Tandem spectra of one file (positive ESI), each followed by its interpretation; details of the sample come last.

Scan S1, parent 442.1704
# major, above 50% of base peak
425.1914, 407.1708, 407.1317, 389.1595, 361.1649, 361.1272 [C19H21O7+], 329.1385 [C19H21O5+]
# moderate, 15-50%
425.1407, 393.1553, 393.1176 [C19H21O9+], 389.1208, 379.1763, 379.1382 [C19H23O8+], 375.1442, 375.1061, 371.1491, 357.1336, 347.1490 [C19H23O6+], 347.1119 [C18H19O7+], 343.1540, 333.1329 [C18H21O6+], 329.1013 [C18H17O6+], 315.1592 [C19H23O4+], 315.1224 [C18H19O5+], 311.1275 [C19H19O4+], 301.1434 [C18H21O4+], 301.1069 [C17H17O5+], 297.1484 [C19H21O3+], 287.1278 [C17H19O4+], 283.1326 [C18H19O3+], 273.1122 [C16H17O4+], 269.1172 [C17H17O3+], 255.1379 [C17H19O2+], 255.1016, 241.1225 [C16H17O2+], 215.1071 [C14H15O2+]
-> Likely formula C20H24O10 ([M+NH4]+, ion C20H28NO10+). Eluted at 5.3 min.

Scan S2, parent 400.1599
# major, above 50% of base peak
365.1608, 365.1227 [C18H21O8+], 347.1499, 319.1547
# moderate, 15-50%
383.1721, 383.1333 [C18H23O9+], 351.1453, 351.1079 [C17H19O8+], 347.1124 [C18H19O7+], 337.1656, 337.1286 [C17H21O7+], 333.1342, 333.0971 [C17H17O7+], 329.1390, 323.1132 [C16H19O7+], 319.1180 [C17H19O6+], 315.1235, 305.1391 [C17H21O5+], 305.1027 [C16H17O6+], 301.1441, 301.1076 [C17H17O5+], 291.1233 [C16H19O5+], 287.1283 [C17H19O4+], 287.0923 [C16H15O5+], 277.1077 [C15H17O5+], 273.1490 [C17H21O3+], 273.1127 [C16H17O4+], 259.1334 [C16H19O3+], 259.0971 [C15H15O4+], 245.1178 [C15H17O3+], 241.1225 [C16H17O2+], 231.1018 [C14H15O3+], 227.1073 [C15H15O2+], 217.1223 [C14H17O2+], 215.1070 [C14H15O2+], 173.0960 [C12H13O+]
-> Likely formula C18H22O9 ([M+NH4]+, ion C18H26NO9+). Eluted at 5.2 min.

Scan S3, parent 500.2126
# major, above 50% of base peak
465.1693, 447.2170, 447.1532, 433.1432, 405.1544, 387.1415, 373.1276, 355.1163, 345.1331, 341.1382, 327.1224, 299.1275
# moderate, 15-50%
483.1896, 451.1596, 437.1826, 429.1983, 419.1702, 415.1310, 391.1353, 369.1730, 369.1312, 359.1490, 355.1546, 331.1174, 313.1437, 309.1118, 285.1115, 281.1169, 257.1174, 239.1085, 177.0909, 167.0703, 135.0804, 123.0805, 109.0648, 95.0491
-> The ion is C23H34NO11+. Eluted at 6.0 min.

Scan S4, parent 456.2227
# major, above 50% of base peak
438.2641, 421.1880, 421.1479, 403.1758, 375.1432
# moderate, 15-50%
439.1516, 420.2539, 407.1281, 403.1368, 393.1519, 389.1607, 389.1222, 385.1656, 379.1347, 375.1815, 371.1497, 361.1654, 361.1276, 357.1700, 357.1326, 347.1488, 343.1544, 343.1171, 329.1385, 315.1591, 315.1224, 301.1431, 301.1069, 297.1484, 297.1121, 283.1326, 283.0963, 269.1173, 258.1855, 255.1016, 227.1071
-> The ion is C22H34NO9+. A better scan would help confirm this. Eluted at 5.6 min.

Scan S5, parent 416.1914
# major, above 50% of base peak
381.1542 [C19H25O8+], 363.1436 [C19H23O7+], 349.1283 [C18H21O7+], 335.1489 [C18H23O6+], 323.1127 [C16H19O7+], 321.1331 [C17H21O6+], 303.1226 [C17H19O5+], 245.1009, 155.0703 [C8H11O3+]
# moderate, 15-50%
399.1678, 367.1390 [C18H23O8+], 353.1596 [C18H25O7+], 339.1434 [C17H23O7+], 331.1175 [C18H19O6+], 321.0963 [C16H17O7+], 317.1384 [C18H21O5+], 307.1174 [C16H19O6+], 305.1019 [C16H17O6+], 289.1433 [C17H21O4+], 289.1069 [C16H17O5+], 285.1121 [C17H17O4+], 275.1275 [C16H19O4+], 261.1122, 257.1176 [C16H17O3+], 247.0965, 227.1465, 227.0912 [C11H15O5+], 219.1014 [C13H15O3+], 217.0860 [C13H13O3+], 215.1072 [C14H15O2+], 195.0652 [C10H11O4+], 167.0704 [C9H11O3+], 165.0547 [C9H9O3+], 137.0596 [C8H9O2+], 111.0441 [C6H7O2+], 109.0649 [C7H9O+]
-> Likely formula C19H26O9 ([M+NH4]+, ion C19H30NO9+). Eluted at 5.4 min.

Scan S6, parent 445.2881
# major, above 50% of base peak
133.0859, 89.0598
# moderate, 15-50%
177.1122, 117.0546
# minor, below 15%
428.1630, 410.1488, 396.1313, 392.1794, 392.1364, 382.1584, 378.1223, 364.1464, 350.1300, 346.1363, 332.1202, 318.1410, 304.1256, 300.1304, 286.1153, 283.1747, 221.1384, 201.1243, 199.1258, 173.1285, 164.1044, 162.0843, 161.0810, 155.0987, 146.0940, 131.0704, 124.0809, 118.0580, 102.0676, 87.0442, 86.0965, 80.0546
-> By mass alone: 133.0859 C6H13O3+, 117.0546 C5H9O3+, 89.0598 C4H9O2+, 87.0442 C4H7O2+. Possible markers: 133.0859 (polyethylene glycol unit), 89.0598 (polyethylene glycol unit). No confident formula. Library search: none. Eluted at 5.1 min.

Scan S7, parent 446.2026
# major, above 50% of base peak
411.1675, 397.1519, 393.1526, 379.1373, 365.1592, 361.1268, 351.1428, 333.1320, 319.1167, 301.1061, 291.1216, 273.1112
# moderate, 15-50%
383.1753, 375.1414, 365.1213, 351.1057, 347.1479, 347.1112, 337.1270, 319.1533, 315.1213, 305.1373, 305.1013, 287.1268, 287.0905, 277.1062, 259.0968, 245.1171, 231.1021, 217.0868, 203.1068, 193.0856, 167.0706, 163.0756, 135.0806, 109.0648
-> Likely formula C20H28O10 ([M+NH4]+, ion C20H32NO10+). Eluted at 5.7 min.

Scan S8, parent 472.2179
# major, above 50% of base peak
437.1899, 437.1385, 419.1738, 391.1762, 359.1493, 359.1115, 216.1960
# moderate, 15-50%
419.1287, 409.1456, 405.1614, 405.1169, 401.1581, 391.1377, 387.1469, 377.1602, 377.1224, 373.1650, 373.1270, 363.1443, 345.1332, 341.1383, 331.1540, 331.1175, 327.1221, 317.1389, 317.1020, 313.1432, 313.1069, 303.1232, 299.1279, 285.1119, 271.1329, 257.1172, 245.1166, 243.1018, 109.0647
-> The ion is C22H34NO10+. Eluted at 5.4 min.

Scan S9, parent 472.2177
# major, above 50% of base peak
437.1869, 419.1692 [C22H27O8+], 405.1550 [C21H25O8+], 391.1756 [C21H27O7+], 359.1492 [C20H23O6+]
# moderate, 15-50%
455.1999, 437.1356, 423.1732, 409.1428, 405.1154, 401.1562, 391.1371, 387.1438 [C21H23O7+], 377.1600 [C20H25O7+], 377.1218, 373.1650 [C21H25O6+], 373.1270, 363.1438 [C19H23O7+], 359.1112, 345.1333 [C19H21O6+], 341.1386 [C20H21O5+], 331.1541 [C19H23O5+], 331.1171, 327.1225 [C19H19O5+], 317.1385, 313.1438 [C19H21O4+], 313.1069, 303.1229, 299.1278, 289.1071, 285.1121, 271.1327, 257.1174 [C16H17O3+], 243.1023 [C15H15O3+], 229.1223 [C15H17O2+], 109.0649 [C7H9O+]
-> Likely formula C22H30O10 ([M+NH4]+, ion C22H34NO10+). Eluted at 5.9 min.

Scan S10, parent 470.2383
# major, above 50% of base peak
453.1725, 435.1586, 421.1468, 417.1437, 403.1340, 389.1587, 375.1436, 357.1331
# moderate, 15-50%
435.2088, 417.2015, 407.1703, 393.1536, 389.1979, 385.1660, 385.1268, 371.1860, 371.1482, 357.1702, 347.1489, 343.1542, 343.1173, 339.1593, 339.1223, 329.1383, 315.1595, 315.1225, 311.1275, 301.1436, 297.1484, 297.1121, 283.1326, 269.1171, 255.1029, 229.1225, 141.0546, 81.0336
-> Likely formula C23H32O9 ([M+NH4]+, ion C23H36NO9+). Eluted at 6.0 min.

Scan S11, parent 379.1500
# major, above 50% of base peak
379.1490 [C18H23N2O7+ (precursor)]
# moderate, 15-50%
351.1551 [C17H23N2O6+], 291.1340 [C15H19N2O4+], 273.1237 [C15H17N2O3+]
# minor, below 15%
362.1624, 361.1675, 347.1196, 343.1543, 333.1342, 330.0968 [C17H16NO6+], 319.1277, 315.1589, 309.1444 [C15H21N2O5+], 305.1124 [C15H17N2O5+], 304.1184 [C16H18NO5+], 303.1338 [C16H19N2O4+], 301.1455, 301.1158 [C13H19NO7+•], 297.1489, 287.1010, 283.1328, 277.1187 [C14H17N2O4+], 259.1085 [C14H15N2O3+], 255.1381 [C17H19O2+], 254.1021 [C12H16NO5+], 249.1240 [C13H17N2O3+], 245.0937, 241.1227 [C16H17O2+], 241.0972 [C14H13N2O2+], 227.1065 [C15H15O2+], 217.0978 [C12H13N2O2+], 213.1269 [C15H17O+], 199.1117 [C14H15O+], 185.0961 [C13H13O+], 173.0959 [C12H13O+], 171.1169 [C13H15+]
-> Tentative composition C18H23N2O7+. Eluted at 5.8 min.

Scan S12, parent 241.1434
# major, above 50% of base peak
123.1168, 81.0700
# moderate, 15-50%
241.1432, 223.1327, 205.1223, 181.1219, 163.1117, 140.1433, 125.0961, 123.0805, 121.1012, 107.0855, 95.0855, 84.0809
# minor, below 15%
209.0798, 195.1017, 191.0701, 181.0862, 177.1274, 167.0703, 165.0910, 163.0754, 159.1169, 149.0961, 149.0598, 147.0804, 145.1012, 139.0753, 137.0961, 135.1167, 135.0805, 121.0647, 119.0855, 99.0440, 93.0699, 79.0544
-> Neutral losses: H2O to 223.1327, 2 H2O to 205.1223, C2H4O2 to 181.1219, C6H10O4 to 95.0855. By mass alone: 167.0703 C9H11O3+, 165.0910 C10H13O2+, 163.1117 C11H15O+, 149.0961 C10H13O+, 139.0753 C8H11O2+, 137.0961 C9H13O+, 135.1167 C10H15+, 135.0805 C9H11O+, 125.0961 C8H13O+, 123.1168 C9H15+, 123.0805 C8H11O+, 121.1012 C9H13+, 121.0647 C8H9O+, 119.0855 C9H11+, 107.0855 C8H11+, 99.0440 C5H7O2+, 95.0855 C7H11+, 93.0699 C7H9+, 84.0809 C5H10N+, 81.0700 C6H9+, 79.0544 C6H7+. Possible markers: 84.0809 (lysine or pipecolate immonium). No confident formula. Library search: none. Eluted at 5.6 min.

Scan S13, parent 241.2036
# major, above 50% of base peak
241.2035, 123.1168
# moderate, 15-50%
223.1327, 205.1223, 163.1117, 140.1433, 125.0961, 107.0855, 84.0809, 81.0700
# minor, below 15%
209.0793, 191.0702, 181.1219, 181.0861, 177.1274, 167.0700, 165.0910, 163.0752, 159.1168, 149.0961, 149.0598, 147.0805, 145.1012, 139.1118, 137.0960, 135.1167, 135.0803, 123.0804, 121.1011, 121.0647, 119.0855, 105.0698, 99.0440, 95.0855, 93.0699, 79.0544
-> By mass alone: 140.1433 C9H18N+, 84.0809 C5H10N+. Possible markers: 84.0809 (lysine or pipecolate immonium). No confident formula. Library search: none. Eluted at 5.6 min.

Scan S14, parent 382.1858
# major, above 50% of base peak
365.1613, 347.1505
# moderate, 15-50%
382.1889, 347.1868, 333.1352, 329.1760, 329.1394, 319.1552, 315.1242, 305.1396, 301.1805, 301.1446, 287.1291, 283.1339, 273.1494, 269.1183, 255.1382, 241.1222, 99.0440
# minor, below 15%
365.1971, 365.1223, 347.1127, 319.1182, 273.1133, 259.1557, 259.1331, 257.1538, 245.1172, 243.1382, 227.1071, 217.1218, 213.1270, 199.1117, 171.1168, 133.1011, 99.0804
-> Likely formula C19H24O7 ([M+NH4]+, ion C19H28NO7+). Eluted at 5.8 min.

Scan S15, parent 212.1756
# major, above 50% of base peak
212.1759 [C11H22N3O+ (precursor)], 170.1540 [C10H20NO+]
# moderate, 15-50%
152.1434 [C10H18N+]
# minor, below 15%
195.1018, 194.1166, 180.1018, 177.0907, 152.1071 [C9H14NO+], 149.0960, 138.0912, 135.0804, 111.0443, 110.0964, 109.1012, 107.0856, 93.0700
-> Likely formula C11H21N3O ([M+H]+, ion C11H22N3O+). Eluted at 5.2 min.

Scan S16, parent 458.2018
# major, above 50% of base peak
423.1679, 405.1543 [C21H25O8+], 391.1386 [C20H23O8+], 377.1593 [C20H25O7+]
# moderate, 15-50%
441.1834, 409.1544, 395.1711 [C20H27O8+], 395.1318, 387.1415, 377.1216, 373.1275 [C20H21O7+], 363.1441 [C19H23O7+], 363.1061, 359.1488 [C20H23O6+], 349.1283 [C18H21O7+], 345.1331 [C19H21O6+], 345.0960 [C18H17O7+], 331.1539 [C19H23O5+], 331.1172 [C18H19O6+], 327.1225 [C19H19O5+], 317.1383 [C18H21O5+], 313.1433 [C19H21O4+], 313.1065 [C18H17O5+], 303.1227, 299.1276 [C18H19O4+], 289.1068, 285.1118, 281.1172 [C18H17O3+], 271.1327, 271.0964, 259.0970, 257.1173, 245.1176 [C15H17O3+], 243.1018 [C15H15O3+], 229.1221 [C15H17O2+], 227.1077 [C15H15O2+]
-> Likely formula C21H28O10 ([M+NH4]+, ion C21H32NO10+). Eluted at 5.1 min.

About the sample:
Source given for the study: Ocean Environmental Samples
Mass spectrometer: Q Exactive
This injection: method: Q Exactive LC-MS
Project: 220420 PlumesBlooms EnvMetabOrbi
Tags: Ocean
Repository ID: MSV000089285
